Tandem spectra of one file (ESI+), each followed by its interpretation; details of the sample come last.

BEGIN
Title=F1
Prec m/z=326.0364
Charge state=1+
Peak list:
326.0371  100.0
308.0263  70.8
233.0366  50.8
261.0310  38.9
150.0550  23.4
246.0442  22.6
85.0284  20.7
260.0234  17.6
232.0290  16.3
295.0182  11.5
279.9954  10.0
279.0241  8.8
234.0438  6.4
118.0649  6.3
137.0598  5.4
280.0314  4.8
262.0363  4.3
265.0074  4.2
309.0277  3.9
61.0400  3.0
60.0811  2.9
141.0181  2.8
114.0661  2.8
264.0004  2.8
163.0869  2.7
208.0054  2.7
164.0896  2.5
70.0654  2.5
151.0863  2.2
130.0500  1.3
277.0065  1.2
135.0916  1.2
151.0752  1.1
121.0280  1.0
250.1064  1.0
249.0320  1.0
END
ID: Likely Urothion, CSc1c(C(O)CO)sc2nc3nc(N)[nH]c(=O)c3nc12 (C11H11N5O3S2, [M+H]+). Estimated probability 0.76. RT = 1.4 min.
Structure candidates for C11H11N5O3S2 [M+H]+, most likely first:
  0.76 Urothion, CSc1c(C(O)CO)sc2nc3nc(N)[nH]c(=O)c3nc12
  0.24 none of these
Peaks:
  85.0284 C4H5O2+
  118.0649 C8H8N+
  137.0598 C8H9O2+
  150.0550 C8H8NO2+
  232.0290 C9H6N5OS+
  233.0366 C9H7N5OS+•
  234.0438 C9H8N5OS+
  246.0442 C10H8N5OS+
  260.0234 C10H6N5O2S+
  261.0310 C10H7N5O2S+•
  279.0241 C10H9N5OS2+•
  279.9954 C9H6N5O2S2+
  280.0314 C10H10N5OS2+
  295.0182 C10H9N5O2S2+•
  308.0263 C11H10N5O2S2+
  326.0371 precursor

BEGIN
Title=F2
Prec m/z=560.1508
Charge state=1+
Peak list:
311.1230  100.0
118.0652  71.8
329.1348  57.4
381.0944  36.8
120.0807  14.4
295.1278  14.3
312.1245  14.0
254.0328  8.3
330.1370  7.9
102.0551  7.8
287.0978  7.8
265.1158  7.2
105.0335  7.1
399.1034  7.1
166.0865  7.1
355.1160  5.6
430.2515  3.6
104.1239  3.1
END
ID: Low-mass fragments fit 120.0807 C8H10N+, 118.0652 C8H8N+, 102.0551 C4H8NO2+. Ranked ion formulas (unconfirmed): C25H26N3O12+ (95% of fragment height). RT = 1.4 min

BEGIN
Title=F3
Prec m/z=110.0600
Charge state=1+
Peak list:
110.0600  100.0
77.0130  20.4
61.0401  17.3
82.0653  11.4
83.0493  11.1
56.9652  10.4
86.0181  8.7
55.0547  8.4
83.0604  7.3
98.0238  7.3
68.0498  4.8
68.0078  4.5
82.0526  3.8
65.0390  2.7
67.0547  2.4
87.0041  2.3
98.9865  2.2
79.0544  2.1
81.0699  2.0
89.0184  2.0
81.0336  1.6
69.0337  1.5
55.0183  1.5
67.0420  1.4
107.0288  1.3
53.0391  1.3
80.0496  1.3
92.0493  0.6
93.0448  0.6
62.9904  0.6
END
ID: Tentative composition C6H8NO+. RT = 1.4 min

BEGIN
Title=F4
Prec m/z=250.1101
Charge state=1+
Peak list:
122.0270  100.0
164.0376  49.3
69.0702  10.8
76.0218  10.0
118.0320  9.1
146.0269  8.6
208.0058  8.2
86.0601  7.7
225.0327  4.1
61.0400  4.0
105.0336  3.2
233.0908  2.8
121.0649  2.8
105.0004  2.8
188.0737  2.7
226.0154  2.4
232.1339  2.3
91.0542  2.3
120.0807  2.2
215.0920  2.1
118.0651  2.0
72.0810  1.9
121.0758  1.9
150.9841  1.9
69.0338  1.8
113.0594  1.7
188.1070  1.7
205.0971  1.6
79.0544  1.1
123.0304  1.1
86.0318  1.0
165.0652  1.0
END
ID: C10H20NO4S+; most likely C10H19NO4S as [M+H]+. No structure assigned. Class: Carboxylic acids and derivatives. Estimated probability 0.73. RT = 1.4 min.
Structure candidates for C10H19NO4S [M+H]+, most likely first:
  0.18 N-acetylfelinine*, CC(=O)NC(CSC(C)(C)CCO)C(=O)O
  0.82 none of these
Peaks:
  69.0702 C5H9+
  76.0218 C2H6NS+
  86.0601 C4H8NO+
  118.0320 C4H8NOS+
  122.0270 C3H8NO2S+
  146.0269 C5H8NO2S+
  164.0376 C5H10NO3S+

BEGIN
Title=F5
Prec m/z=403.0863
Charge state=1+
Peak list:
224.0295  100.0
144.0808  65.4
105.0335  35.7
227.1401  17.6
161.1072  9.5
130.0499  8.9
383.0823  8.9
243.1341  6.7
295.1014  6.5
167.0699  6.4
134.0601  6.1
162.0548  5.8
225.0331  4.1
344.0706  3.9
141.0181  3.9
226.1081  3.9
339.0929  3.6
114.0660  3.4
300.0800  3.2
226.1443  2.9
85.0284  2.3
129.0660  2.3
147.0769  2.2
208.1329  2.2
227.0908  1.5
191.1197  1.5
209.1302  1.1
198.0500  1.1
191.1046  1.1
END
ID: Low-mass fragments fit 161.1072 C10H13N2+, 144.0808 C10H10N+, 130.0499 C5H8NO3+. RT = 1.4 min

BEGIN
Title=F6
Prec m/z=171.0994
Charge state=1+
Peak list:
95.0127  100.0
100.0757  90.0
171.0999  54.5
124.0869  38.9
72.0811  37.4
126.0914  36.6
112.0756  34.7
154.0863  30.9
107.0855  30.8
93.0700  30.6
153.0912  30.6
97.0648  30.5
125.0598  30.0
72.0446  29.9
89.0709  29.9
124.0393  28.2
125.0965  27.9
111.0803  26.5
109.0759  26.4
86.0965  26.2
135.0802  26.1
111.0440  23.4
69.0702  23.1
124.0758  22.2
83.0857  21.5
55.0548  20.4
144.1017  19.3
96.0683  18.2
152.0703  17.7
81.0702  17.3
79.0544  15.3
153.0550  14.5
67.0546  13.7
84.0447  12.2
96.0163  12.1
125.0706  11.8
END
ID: Mass differences fit C2H5NO2 to 96.0683. Low-mass fragments fit 126.0914 C7H12NO+, 125.0598 C7H9O2+, 124.0869 C6H10N3+, 124.0758 C7H10NO+, 112.0756 C6H10NO+, 111.0803 C7H11O+, 111.0440 C6H7O2+, 109.0759 C6H9N2+, 100.0757 C5H10NO+, 97.0648 C6H9O+. RT = 1.4 min

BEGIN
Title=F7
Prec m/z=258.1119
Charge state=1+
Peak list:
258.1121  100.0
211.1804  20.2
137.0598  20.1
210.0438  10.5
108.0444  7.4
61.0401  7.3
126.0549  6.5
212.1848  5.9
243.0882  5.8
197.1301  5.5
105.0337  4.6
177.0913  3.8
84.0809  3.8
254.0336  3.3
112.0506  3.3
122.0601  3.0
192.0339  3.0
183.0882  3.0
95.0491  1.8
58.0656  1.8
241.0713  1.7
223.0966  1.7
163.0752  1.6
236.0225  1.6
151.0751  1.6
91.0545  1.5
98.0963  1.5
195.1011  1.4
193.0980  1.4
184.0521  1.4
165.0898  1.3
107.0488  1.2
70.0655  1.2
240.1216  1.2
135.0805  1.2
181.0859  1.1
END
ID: Tentative composition C15H16NO3+. RT = 1.4 min

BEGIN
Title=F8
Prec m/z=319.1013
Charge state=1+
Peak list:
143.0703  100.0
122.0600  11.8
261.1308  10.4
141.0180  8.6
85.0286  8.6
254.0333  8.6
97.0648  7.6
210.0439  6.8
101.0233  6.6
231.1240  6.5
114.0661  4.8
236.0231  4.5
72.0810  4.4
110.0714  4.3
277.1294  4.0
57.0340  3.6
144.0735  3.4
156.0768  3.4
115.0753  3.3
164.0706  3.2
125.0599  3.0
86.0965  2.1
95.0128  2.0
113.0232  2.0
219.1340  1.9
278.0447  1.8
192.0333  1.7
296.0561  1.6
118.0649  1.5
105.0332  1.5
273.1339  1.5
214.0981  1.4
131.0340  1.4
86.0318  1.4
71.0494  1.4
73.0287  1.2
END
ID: Tentative composition C13H19O9+. Estimated probability 0.59. RT = 1.4 min.
Peaks:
  85.0286 C4H5O2+
  97.0648 C6H9O+
  101.0233 C4H5O3+
  141.0180 C6H5O4+
  143.0703 C7H11O3+

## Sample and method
Sample origin: Homo sapiens
MS platform: Q Exactive
Run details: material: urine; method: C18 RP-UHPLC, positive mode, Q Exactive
Project: IIN - Seed Urine Data
Keywords: Urine, Diabetes, Human
